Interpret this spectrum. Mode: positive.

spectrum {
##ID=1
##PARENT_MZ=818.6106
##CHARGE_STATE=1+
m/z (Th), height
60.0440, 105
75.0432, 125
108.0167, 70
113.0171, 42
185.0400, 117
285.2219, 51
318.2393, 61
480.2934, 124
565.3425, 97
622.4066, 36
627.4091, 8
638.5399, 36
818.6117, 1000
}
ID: Fragments with one fitting formula: 75.0432 C3H7O2+, 60.0440 C2H6NO+. No formula scored well. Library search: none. Eluted at 12.0 min.

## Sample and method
Source: Tunicata
Acquired on: 6545 Q-TOF LC/MS
Preparation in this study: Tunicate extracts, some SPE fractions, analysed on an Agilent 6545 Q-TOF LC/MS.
Method: Agilent 6545 Q-TOF LC/MS
Material: tunicate
Dataset: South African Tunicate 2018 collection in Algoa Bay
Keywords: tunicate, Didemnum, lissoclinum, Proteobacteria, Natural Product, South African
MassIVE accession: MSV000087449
